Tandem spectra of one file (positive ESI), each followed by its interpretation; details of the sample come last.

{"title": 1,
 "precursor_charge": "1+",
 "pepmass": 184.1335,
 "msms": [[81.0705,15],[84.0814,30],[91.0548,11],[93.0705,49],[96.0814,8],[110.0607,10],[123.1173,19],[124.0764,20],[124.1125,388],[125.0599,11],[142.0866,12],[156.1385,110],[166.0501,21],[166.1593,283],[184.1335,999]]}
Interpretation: Ion C10H18NO2+, likely [M+H]+ of C10H17NO2; structure open. (p = 0.75). It comes off at 1.0 min.
Fragment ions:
- m/z 84.0814 C5H10N+
- m/z 93.0705 C7H9+ (C3H9NO2 lost)
- m/z 123.1173 C9H15+ (CH3NO2 lost)
- m/z 124.0764 C7H10NO+ (C3H8O lost)
- m/z 124.1125 C8H14N+ (C2H4O2 lost)
- m/z 156.1385 C9H18NO+ (CO lost)
- m/z 184.1335 precursor

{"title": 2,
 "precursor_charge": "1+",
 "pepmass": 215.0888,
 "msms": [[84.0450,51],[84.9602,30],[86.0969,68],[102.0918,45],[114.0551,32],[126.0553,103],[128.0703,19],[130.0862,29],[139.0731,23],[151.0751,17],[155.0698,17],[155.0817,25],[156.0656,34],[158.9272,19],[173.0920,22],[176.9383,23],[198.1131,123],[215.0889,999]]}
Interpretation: Fragments with one fitting formula: 173.0920 C7H13N2O3+. It comes off at 1.0 min.

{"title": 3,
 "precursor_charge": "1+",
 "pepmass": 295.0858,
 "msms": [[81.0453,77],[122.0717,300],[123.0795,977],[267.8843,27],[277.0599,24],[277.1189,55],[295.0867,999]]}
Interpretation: Ion C12H15N4O3S+, likely [M+H]+ of C12H14N4O3S; structure open. (p = 0.73). It comes off at 1.0 min.
Chance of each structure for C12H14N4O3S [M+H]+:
- 0.14 Cc1ncc(Cn2c(C)c(CC(=O)O)sc2=O)c(N)n1 (in silico)
- 0.03 Cc1ncc(C[n+]2csc(C(O)C(=O)[O-])c2C)c(N)n1 (in silico)
- 0.83 none of these
Fragment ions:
- m/z 81.0453 C4H5N2+
- m/z 122.0717 C6H8N3+
- m/z 123.0795 C6H9N3+•
- m/z 295.0867 precursor

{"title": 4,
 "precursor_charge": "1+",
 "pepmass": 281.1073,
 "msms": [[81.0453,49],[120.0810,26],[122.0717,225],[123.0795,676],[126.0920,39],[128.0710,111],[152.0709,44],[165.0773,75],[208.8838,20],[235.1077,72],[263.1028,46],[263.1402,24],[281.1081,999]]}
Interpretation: Tentatively Cc1ncc(Cn2c(C)c(CCO)sc2=O)c(N)n1 (C12H16N4O2S, [M+H]+). (p = 0.63). It comes off at 1.1 min.
Chance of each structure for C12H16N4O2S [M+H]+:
- 0.63 Cc1ncc(Cn2c(C)c(CCO)sc2=O)c(N)n1
- 0.37 none of these
Fragment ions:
- m/z 81.0453 C4H5N2+
- m/z 122.0717 C6H8N3+
- m/z 123.0795 C6H9N3+•
- m/z 126.0920 C7H12NO+
- m/z 128.0710 C6H10NO2+
- m/z 152.0709 C8H10NO2+
- m/z 165.0773 C7H9N4O+
- m/z 281.1081 precursor

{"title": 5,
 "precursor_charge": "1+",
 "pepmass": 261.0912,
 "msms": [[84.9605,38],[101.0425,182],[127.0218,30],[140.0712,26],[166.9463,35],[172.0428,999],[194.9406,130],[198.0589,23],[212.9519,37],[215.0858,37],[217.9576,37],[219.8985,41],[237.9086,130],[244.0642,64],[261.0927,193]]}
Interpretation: Ion C10H17N2O4S+, likely [M+H]+ of C10H16N2O4S; structure open. (p = 0.90). It comes off at 1.1 min.
Fragment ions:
- m/z 101.0425 C5H9S+
- m/z 172.0428 C7H10NO2S+ (C3H7NO2 lost)
- m/z 244.0642 C10H14NO4S+ (NH3 lost)
- m/z 261.0927 precursor

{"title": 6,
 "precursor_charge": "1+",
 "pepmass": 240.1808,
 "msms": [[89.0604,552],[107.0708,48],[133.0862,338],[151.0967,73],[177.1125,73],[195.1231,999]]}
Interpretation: [M+NH4]+ of C10H22O5, probably 3,6,9,12-Tetraoxatetradecan-1-ol, CCOCCOCCOCCOCCO. Class: Organooxygen compounds. (p = 0.73). It comes off at 1.3 min.
Chance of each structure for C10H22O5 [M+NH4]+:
- 0.73 3,6,9,12-Tetraoxatetradecan-1-ol, CCOCCOCCOCCOCCO
- 0.27 none of these
Fragment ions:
- m/z 89.0604 C4H9O2+
- m/z 107.0708 C4H11O3+ (piece *OCCOCCO)
- m/z 151.0967 C6H15O4+ (piece *OCCOCCOCCO)
- m/z 177.1125 C8H17O4+ (C2H9NO lost)
- m/z 195.1231 C8H19O5+ (C2H7N lost)

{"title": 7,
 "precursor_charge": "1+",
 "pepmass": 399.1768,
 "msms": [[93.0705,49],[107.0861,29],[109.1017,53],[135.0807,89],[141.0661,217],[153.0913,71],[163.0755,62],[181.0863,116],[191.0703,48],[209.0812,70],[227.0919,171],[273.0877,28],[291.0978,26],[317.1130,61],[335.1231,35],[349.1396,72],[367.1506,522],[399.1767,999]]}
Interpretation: Neutral losses: CH4O to 367.1506. Candidate ion formulas, none certain: C18H27N2O8+ (score 0.75, explains 90%). If right, neutral C18H26N2O8, [M+H]+. If C18H27N2O8+: fragments: 367.1506 C17H23N2O7+, 349.1396 C17H21N2O6+, 317.1130 C16H17N2O5+, 227.0919 C11H15O5+, 209.0812 C11H13O4+, 191.0703 C11H11O3+, 181.0863 C10H13O3+, 163.0755 C10H11O2+, 153.0913 C9H13O2+, 141.0661 C6H9N2O2+, 135.0807 C9H11O+, 109.1017 C8H13+, 107.0861 C8H11+, 93.0705 C7H9+. It comes off at 1.6 min.

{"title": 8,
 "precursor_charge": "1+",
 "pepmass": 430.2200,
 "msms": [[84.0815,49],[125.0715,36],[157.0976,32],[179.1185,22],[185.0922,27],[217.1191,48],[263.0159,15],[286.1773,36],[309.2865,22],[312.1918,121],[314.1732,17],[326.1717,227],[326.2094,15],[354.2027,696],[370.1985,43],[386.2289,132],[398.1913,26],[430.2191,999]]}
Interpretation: Fragments with one fitting formula: 125.0715 C6H9N2O+, 84.0815 C5H10N+. It comes off at 2.2 min.

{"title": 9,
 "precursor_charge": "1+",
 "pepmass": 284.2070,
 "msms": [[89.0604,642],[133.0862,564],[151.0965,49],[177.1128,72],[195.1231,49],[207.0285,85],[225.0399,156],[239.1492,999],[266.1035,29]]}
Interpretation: Tentatively 3,6,9,12,15-Pentaoxaheptadecan-1-ol, CCOCCOCCOCCOCCOCCO (C12H26O6, [M+NH4]+). Class: Organooxygen compounds. (p = 0.54). It comes off at 2.3 min.
Chance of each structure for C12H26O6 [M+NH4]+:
- 0.54 3,6,9,12,15-Pentaoxaheptadecan-1-ol, CCOCCOCCOCCOCCOCCO
- 0.46 none of these
Fragment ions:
- m/z 89.0604 C4H9O2+
- m/z 133.0862 C6H13O3+
- m/z 151.0965 C6H15O4+
- m/z 195.1231 C8H19O5+ (C4H11NO lost)
- m/z 239.1492 C10H23O6+ (C2H7N lost)

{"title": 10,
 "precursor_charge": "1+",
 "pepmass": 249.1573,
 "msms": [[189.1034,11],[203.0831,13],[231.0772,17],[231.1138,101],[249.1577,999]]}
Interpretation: Ion formula probably C12H22N2NaO2+. It comes off at 2.3 min.

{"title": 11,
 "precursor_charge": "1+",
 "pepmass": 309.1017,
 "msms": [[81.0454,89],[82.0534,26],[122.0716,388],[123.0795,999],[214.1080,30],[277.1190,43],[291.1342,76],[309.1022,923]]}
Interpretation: Ion formula probably C13H17N4O3S+. (p = 0.66). It comes off at 2.4 min.
Chance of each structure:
- 0.30 cycotiamine, CC(=C1CCOC(=O)S1)N(C=O)Cc1cnc(C)nc1N as [M+H]+
- 0.06 Cc1ncc(C[n+]2csc(CCOC(=O)O)c2C)c(N)n1 as [M]+ (in silico)
- 0.64 none of these
Fragment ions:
- m/z 81.0454 C4H5N2+
- m/z 122.0716 C6H8N3+
- m/z 123.0795 C6H9N3+•
- m/z 309.1022 precursor

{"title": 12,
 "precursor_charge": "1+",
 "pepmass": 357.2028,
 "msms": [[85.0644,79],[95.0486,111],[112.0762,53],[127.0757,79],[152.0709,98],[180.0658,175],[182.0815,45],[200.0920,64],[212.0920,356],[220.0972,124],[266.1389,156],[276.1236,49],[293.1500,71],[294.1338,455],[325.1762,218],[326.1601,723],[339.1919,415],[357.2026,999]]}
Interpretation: Candidate ion formulas, none certain: C17H29N2O6+ (score 0.61, explains 91%). If right, neutral C17H28N2O6, [M+H]+. If C17H29N2O6+: assigned ions: 339.1919 C17H27N2O5+, 326.1601 C16H24NO6+, 325.1762 C16H25N2O5+, 294.1338 C15H20NO5+, 293.1500 C15H21N2O4+, 276.1236 C15H18NO4+, 266.1389 C14H20NO4+, 212.0920 C10H14NO4+, 200.0920 C9H14NO4+, 182.0815 C9H12NO3+, 180.0658 C9H10NO3+, 152.0709 C8H10NO2+, 127.0757 C7H11O2+, 112.0762 C6H10NO+, 95.0486 C6H7O+, 85.0644 C5H9O+. It comes off at 2.5 min.

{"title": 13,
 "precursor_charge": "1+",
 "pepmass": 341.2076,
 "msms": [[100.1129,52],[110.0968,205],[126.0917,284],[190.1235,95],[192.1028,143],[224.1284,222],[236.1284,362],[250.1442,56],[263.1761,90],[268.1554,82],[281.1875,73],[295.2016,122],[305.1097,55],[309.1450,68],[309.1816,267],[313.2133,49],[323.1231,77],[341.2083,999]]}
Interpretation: Ion formula probably C17H29N2O5+. The call may need more than this one scan. (p = 0.55). It comes off at 2.5 min.
Fragment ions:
- m/z 100.1129 C6H14N+
- m/z 110.0968 C7H12N+
- m/z 126.0917 C7H12NO+
- m/z 190.1235 C12H16NO+
- m/z 192.1028 C11H14NO2+
- m/z 224.1284 C12H18NO3+
- m/z 236.1284 C13H18NO3+
- m/z 250.1442 C14H20NO3+ (C3H9NO2 lost)
- m/z 263.1761 C15H23N2O2+ (C2H6O3 lost)
- m/z 268.1554 C14H22NO4+ (C3H7NO lost)
- m/z 281.1875 C15H25N2O3+ (C2H4O2 lost)
- m/z 295.2016 C16H27N2O3+ (CH2O2 lost)
- m/z 309.1816 C16H25N2O4+ (CH4O lost)
- m/z 313.2133 C16H29N2O4+ (CO lost)
- m/z 341.2083 precursor

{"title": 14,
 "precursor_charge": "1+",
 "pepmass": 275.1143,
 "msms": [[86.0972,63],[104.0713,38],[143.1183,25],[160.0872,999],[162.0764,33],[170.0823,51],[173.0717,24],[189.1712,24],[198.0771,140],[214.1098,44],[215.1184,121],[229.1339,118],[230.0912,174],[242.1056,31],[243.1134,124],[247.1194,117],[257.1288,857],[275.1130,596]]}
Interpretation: Ion formula probably C12H19O7+. A better scan would help confirm this. It comes off at 2.5 min.

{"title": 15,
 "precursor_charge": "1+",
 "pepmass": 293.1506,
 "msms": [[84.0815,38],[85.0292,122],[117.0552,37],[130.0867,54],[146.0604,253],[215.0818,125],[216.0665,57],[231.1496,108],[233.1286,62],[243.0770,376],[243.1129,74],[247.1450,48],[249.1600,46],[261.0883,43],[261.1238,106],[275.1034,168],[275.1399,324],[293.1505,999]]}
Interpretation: Ion formula probably C15H21N2O4+. A better scan would help confirm this. (p = 0.72). It comes off at 2.5 min.
Fragment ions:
- m/z 84.0815 C5H10N+
- m/z 85.0292 C4H5O2+
- m/z 117.0552 C5H9O3+
- m/z 130.0867 C6H12NO2+
- m/z 146.0604 C9H8NO+
- m/z 215.0818 C12H11N2O2+ (C3H10O2 lost)
- m/z 216.0665 C12H10NO3+ (C3H11NO lost)
- m/z 231.1496 C14H19N2O+ (CH2O3 lost)
- m/z 233.1286 C13H17N2O2+ (C2H4O2 lost)
- m/z 243.1129 C14H15N2O2+ (CH6O2 lost)
- m/z 247.1450 C14H19N2O2+ (CH2O2 lost)
- m/z 249.1600 C14H21N2O2+ (CO2 lost)
- m/z 261.1238 C14H17N2O3+ (CH4O lost)
- m/z 275.1399 C15H19N2O3+ (H2O lost)
- m/z 293.1505 precursor

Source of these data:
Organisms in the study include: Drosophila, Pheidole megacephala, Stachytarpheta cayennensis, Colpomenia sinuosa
Mass spectrometer: Q Exactive
Preparation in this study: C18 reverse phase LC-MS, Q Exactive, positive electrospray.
Material: seawater dissolved organic matter
Extract: methanol (100%)
Latitude and longitude as deposited: 21.64 N, 158.05 W
Method: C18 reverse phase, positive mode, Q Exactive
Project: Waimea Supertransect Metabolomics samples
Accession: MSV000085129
